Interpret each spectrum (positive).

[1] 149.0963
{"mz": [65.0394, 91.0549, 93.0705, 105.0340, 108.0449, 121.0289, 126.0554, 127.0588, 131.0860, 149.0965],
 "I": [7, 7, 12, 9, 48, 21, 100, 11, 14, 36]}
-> Composition C10H13O+; not identified further. Some main peaks are unassigned, so the spectrum may be mixed. RT = 417 s

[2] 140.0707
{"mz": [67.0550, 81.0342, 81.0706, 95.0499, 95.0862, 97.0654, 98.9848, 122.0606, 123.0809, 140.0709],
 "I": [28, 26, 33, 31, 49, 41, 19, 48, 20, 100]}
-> Composition C7H10NO2+; not identified further. RT = 413 s.
Peak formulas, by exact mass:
- m/z 67.0550 C5H7+ (C2H3NO2 lost)
- m/z 81.0342 C5H5O+ (C2H5NO lost)
- m/z 81.0706 C6H9+ (CHNO2 lost)
- m/z 95.0499 C6H7O+ (CH3NO lost)
- m/z 97.0654 C6H9O+ (HNCO lost)
- m/z 122.0606 C7H8NO+ (H2O lost)
- m/z 140.0709 C7H10NO2+ (precursor)

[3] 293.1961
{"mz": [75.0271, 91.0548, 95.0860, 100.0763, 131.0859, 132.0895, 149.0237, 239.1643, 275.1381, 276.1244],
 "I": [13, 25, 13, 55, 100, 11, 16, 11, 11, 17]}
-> Neutral losses: 3 H2O to 239.1643. Small ions: 100.0763 C5H10NO+, 91.0548 C7H7+. Commonly read as 91.0548 (benzyl or tropylium), though other structures fit. RT = 409 s

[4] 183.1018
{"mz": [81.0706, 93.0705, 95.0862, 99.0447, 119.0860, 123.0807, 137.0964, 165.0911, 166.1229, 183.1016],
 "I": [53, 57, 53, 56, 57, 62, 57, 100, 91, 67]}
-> Neutral losses: H2O to 165.0911, CH2O2 to 137.0964, C2H4O2 to 123.0807, CH2O2 + H2O to 119.0860. Small ions: 137.0964 C9H13O+, 123.0807 C8H11O+, 119.0860 C9H11+, 99.0447 C5H7O2+, 95.0862 C7H11+, 93.0705 C7H9+, 81.0706 C6H9+. RT = 396 s

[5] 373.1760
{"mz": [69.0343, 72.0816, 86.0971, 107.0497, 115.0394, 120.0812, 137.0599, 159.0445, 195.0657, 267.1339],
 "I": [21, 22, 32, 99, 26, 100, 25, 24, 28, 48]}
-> Small ions: 120.0812 C8H10N+, 115.0394 C5H7O3+, 107.0497 C7H7O+, 86.0971 C5H12N+, 72.0816 C4H10N+. Commonly read as 120.0812 (phenylalanine immonium), 86.0971 (leucine or isoleucine immonium), though other structures fit. RT = 403 s

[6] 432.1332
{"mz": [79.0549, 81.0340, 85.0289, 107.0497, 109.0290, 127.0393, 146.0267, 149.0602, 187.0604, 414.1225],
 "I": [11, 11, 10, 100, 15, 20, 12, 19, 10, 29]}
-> Ranked ion formulas (unconfirmed): C18H26NO9S+ (score 0.20, explains 76%). Small ions: 127.0393 C6H7O3+, 109.0290 C6H5O2+, 107.0497 C7H7O+, 85.0289 C4H5O2+, 81.0340 C5H5O+, 79.0549 C6H7+. RT = 392 s

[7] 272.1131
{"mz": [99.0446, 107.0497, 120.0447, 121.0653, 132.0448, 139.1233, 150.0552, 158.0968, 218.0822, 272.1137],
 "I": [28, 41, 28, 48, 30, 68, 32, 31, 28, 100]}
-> Composition C12H18NO6+; not identified further. Likely class: Benzene and substituted derivatives. RT = 412 s.
Peak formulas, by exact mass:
- m/z 99.0446 C5H7O2+ (C7H11NO4 lost)
- m/z 107.0497 C7H7O+ (C5H11NO5 lost)
- m/z 120.0447 C7H6NO+ (C5H12O5 lost)
- m/z 121.0653 C8H9O+ (C4H9NO5 lost)
- m/z 132.0448 C8H6NO+ (C4H12O5 lost)
- m/z 150.0552 C8H8NO2+ (C4H10O4 lost)
- m/z 158.0968 C11H12N+ (CH6O6 lost)
- m/z 218.0822 C12H12NO3+ (3 H2O lost)
- m/z 272.1137 C12H18NO6+ (precursor)

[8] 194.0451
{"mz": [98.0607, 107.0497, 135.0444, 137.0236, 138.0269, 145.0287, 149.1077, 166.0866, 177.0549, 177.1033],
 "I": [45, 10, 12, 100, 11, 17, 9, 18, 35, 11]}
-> Ion formula probably C9H8NO4+. RT = 415 s

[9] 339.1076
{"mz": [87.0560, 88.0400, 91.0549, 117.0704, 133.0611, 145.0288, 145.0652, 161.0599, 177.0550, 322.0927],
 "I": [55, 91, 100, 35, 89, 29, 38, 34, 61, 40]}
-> Neutral losses: C6H10O5 to 177.0550. Small ions: 145.0652 C10H9O+, 117.0704 C9H9+, 91.0549 C7H7+, 88.0400 C3H6NO2+, 87.0560 C3H7N2O+. Commonly read as 91.0549 (benzyl or tropylium), though other structures fit. RT = 416 s

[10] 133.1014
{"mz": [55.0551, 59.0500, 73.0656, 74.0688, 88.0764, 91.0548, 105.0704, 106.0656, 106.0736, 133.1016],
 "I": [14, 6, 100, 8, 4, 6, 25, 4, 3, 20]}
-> Composition C10H13+; not identified further. Some main peaks are unassigned, so the spectrum may be mixed. RT = 414 s

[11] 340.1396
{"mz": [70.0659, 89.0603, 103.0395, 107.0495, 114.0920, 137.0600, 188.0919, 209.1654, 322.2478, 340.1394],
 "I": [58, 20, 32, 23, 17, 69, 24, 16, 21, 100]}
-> C16H22NO7+; most likely C16H21NO7 as [M+H]+. No structure assigned. RT = 410 s.
Peak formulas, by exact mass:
- m/z 70.0659 C4H8N+
- m/z 89.0603 C4H9O2+
- m/z 103.0395 C4H7O3+
- m/z 107.0495 C7H7O+
- m/z 114.0920 C6H12NO+
- m/z 137.0600 C8H9O2+
- m/z 188.0919 C8H14NO4+ (C8H8O3 lost)
- m/z 340.1394 C16H22NO7+ (precursor)

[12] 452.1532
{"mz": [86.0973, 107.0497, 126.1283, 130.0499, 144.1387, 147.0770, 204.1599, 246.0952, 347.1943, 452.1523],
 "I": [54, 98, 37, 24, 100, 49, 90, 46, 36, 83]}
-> Ranked ion formulas (unconfirmed): C17H22N7O8+ (score 0.24, explains 90%). Small ions: 147.0770 C5H11N2O3+, 144.1387 C8H18NO+, 126.1283 C8H16N+, 107.0497 C7H7O+, 86.0973 C5H12N+. Commonly read as 86.0973 (leucine or isoleucine immonium), though other structures fit. RT = 417 s

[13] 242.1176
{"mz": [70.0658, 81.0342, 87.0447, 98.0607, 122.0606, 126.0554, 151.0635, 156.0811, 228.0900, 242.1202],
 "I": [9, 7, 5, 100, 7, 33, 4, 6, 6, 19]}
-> Ion formula probably C15H16NO2+. Another ion of the same compound would help confirm this. RT = 419 s.
Peak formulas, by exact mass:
- m/z 70.0658 C4H8N+ (C11H8O2 lost)
- m/z 81.0342 C5H5O+ (C10H11NO lost)
- m/z 87.0447 C4H7O2+ (C11H9N lost)
- m/z 98.0607 C5H8NO+ (C10H8O lost)
- m/z 122.0606 C7H8NO+ (C8H8O lost)
- m/z 126.0554 C6H8NO2+ (C9H8 lost)
- m/z 156.0811 C11H10N+ (C4H6O2 lost)
- m/z 242.1202 C15H16NO2+ (precursor)

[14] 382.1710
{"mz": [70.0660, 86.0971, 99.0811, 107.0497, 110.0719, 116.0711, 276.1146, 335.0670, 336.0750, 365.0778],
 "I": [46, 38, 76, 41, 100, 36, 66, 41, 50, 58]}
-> Small ions: 116.0711 C5H10NO2+, 110.0719 C5H8N3+, 107.0497 C7H7O+, 99.0811 C6H11O+, 86.0971 C5H12N+. Commonly read as 110.0719 (histidine immonium), 86.0971 (leucine or isoleucine immonium), though other structures fit. RT = 400 s

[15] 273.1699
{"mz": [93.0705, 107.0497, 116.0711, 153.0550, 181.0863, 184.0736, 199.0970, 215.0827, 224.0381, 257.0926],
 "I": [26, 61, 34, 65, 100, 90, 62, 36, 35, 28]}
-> Small ions: 93.0705 C7H9+. RT = 397 s

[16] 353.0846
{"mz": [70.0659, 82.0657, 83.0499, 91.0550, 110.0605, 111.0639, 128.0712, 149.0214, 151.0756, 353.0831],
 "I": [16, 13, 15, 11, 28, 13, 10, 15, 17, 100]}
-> Small ions: 128.0712 C6H10NO2+, 110.0605 C6H8NO+, 91.0550 C7H7+, 83.0499 C5H7O+, 82.0657 C5H8N+, 70.0659 C4H8N+. Commonly read as 91.0550 (benzyl or tropylium), 70.0659 (proline immonium), though other structures fit. RT = 411 s

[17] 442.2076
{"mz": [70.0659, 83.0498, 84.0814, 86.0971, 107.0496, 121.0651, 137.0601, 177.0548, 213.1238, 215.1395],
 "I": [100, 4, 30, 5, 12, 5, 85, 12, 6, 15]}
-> Ion formula probably C21H32NO9+. RT = 400 s.
Peak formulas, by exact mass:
- m/z 70.0659 C4H8N+
- m/z 83.0498 C5H7O+
- m/z 84.0814 C5H10N+
- m/z 86.0971 C5H12N+
- m/z 107.0496 C7H7O+
- m/z 121.0651 C8H9O+
- m/z 137.0601 C8H9O2+
- m/z 177.0548 C10H9O3+

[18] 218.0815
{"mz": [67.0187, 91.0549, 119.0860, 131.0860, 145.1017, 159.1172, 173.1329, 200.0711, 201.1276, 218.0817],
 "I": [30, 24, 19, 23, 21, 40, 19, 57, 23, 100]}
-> Ion formula probably C12H12NO3+. RT = 405 s

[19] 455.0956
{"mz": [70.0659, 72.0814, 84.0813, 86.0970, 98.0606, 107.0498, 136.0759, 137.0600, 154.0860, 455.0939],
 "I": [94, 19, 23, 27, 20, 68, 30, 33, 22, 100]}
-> Small ions: 136.0759 C8H10NO+, 107.0498 C7H7O+, 98.0606 C5H8NO+, 86.0970 C5H12N+, 84.0813 C5H10N+, 72.0814 C4H10N+, 70.0659 C4H8N+. Commonly read as 136.0759 (tyrosine immonium), 86.0970 (leucine or isoleucine immonium), 84.0813 (lysine or pipecolate immonium), though other structures fit. RT = 412 s

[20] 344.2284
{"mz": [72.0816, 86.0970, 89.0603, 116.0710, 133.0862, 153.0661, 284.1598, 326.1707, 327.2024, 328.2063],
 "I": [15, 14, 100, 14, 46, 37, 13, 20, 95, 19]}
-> [M+NH4]+ of C14H30O8; best candidate, uncertain: heptaethylene glycol, OCCOCCOCCOCCOCCOCCOCCO. RT = 392 s.
Structure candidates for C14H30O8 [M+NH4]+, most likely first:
- heptaethylene glycol, OCCOCCOCCOCCOCCOCCOCCO 0.61
- none of these 0.39
Peak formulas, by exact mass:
- m/z 89.0603 C4H9O2+
- m/z 133.0862 C6H13O3+
- m/z 327.2024 C14H31O8+ (NH3 lost)

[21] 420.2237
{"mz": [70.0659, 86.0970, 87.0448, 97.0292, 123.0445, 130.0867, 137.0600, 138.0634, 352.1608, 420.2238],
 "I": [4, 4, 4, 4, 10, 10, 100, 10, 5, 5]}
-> C19H34NO9+; most likely C19H30O9 as [M+NH4]+. No structure assigned. RT = 409 s.
Peak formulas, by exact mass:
- m/z 97.0292 C5H5O2+
- m/z 123.0445 C7H7O2+
- m/z 137.0600 C8H9O2+
- m/z 352.1608 C14H26NO9+ (C5H8 lost)
- m/z 420.2238 C19H34NO9+ (precursor)

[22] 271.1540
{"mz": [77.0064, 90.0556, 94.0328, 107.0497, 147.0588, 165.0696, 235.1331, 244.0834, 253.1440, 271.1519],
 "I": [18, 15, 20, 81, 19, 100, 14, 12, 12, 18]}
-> Ion formula probably C14H23O5+. This scan alone may not settle the call. Some main peaks are unassigned, so the spectrum may be mixed. RT = 400 s

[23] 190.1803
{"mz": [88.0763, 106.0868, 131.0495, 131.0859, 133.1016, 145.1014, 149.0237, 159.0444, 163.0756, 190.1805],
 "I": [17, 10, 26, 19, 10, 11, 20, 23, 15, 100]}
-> Composition C10H24NO2+; not identified further. RT = 393 s

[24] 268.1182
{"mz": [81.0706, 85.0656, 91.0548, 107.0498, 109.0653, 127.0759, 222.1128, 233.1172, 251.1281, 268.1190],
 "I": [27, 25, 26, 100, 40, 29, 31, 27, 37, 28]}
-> C13H18NO5+; most likely C13H17NO5 as [M+H]+. No structure assigned. RT = 415 s.
Peak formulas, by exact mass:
- m/z 81.0706 C6H9+ (C7H9NO5 lost)
- m/z 85.0656 C5H9O+ (C8H9NO4 lost)
- m/z 91.0548 C7H7+ (C6H11NO5 lost)
- m/z 107.0498 C7H7O+ (C6H11NO4 lost)
- m/z 109.0653 C7H9O+ (C6H9NO4 lost)
- m/z 127.0759 C7H11O2+ (C6H7NO3 lost)
- m/z 222.1128 C12H16NO3+ (CH2O2 lost)
- m/z 268.1190 C13H18NO5+ (precursor)

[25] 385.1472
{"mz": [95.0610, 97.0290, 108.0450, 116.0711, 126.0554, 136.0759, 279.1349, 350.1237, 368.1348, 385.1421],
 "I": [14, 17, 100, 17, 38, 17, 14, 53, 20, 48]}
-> Small ions: 136.0759 C8H10NO+, 126.0554 C6H8NO2+, 116.0711 C5H10NO2+, 108.0450 C6H6NO+, 97.0290 C5H5O2+, 95.0610 C5H7N2+. Commonly read as 136.0759 (tyrosine immonium), though other structures fit. RT = 406 s

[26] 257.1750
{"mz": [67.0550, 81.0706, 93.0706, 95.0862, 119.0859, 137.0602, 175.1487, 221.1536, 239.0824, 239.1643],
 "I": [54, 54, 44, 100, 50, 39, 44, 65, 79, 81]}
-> Neutral losses: H2O to 239.1643, 2 H2O to 221.1536. Small ions: 95.0862 C7H11+, 93.0706 C7H9+, 81.0706 C6H9+. RT = 408 s

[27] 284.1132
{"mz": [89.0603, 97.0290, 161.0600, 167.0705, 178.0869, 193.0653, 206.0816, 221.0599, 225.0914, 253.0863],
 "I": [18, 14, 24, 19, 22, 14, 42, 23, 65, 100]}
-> Ion formula probably C13H18NO6+. Another ion of the same compound would help confirm this. Some main peaks are unassigned, so the spectrum may be mixed. RT = 391 s

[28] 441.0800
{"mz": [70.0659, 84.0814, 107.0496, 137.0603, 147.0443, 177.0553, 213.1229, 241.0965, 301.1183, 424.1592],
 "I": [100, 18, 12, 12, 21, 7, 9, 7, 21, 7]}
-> Small ions: 137.0603 C8H9O2+, 107.0496 C7H7O+, 84.0814 C5H10N+. Commonly read as 84.0814 (lysine or pipecolate immonium), though other structures fit. RT = 420 s

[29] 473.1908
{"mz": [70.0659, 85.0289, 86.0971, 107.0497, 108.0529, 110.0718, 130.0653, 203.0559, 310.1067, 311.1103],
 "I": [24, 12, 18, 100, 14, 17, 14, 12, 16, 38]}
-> Ion formula probably C24H29N2O8+. RT = 404 s.
Peak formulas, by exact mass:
- m/z 70.0659 C4H8N+
- m/z 85.0289 C4H5O2+
- m/z 86.0971 C5H12N+
- m/z 107.0497 C7H7O+
- m/z 130.0653 C9H8N+
- m/z 203.0559 C8H11O6+
- m/z 310.1067 C15H18O7+•

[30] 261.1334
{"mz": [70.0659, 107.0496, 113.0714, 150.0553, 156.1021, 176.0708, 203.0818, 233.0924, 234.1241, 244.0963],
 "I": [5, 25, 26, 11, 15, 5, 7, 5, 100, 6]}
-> Neutral losses: HCN to 234.1241. Small ions: 156.1021 C8H14NO2+, 150.0553 C8H8NO2+, 113.0714 C5H9N2O+, 70.0659 C4H8N+. RT = 414 s

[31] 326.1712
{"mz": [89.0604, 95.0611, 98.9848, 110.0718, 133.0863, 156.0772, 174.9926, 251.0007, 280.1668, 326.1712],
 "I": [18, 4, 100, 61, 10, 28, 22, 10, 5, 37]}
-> C15H24N3O5+; most likely C15H23N3O5 as [M+H]+. No structure assigned. RT = 396 s

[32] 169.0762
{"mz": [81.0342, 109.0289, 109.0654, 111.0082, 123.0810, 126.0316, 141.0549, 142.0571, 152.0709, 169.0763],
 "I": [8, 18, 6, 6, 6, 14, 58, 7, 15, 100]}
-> Composition C11H9N2+; not identified further. May be an in-source fragment. RT = 390 s

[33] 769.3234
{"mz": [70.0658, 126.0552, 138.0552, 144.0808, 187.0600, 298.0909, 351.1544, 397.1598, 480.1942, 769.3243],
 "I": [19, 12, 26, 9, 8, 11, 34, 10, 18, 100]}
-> Ion formula probably C31H50N6NaO15+. Another ion of the same compound would help confirm this. RT = 385 s.
Peak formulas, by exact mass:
- m/z 70.0658 C4H8N+
- m/z 126.0552 C6H8NO2+
- m/z 138.0552 C7H8NO2+
- m/z 144.0808 C10H10N+
- m/z 298.0909 C11H17NNaO7+
- m/z 769.3243 C31H50N6NaO15+ (precursor)

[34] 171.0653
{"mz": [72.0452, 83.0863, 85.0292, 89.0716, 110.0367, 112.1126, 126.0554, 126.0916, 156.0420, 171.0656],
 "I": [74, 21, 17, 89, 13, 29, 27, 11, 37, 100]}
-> C8H11O4+; most likely C8H10O4 as [M+H]+. No structure assigned. RT = 396 s

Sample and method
Species: Cyrtopodium glutiniferum
MS platform: Q Exactive Plus
Preparation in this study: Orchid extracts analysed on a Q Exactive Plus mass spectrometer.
Title: Cyrtopodium glutiniferum Atlantic Forest
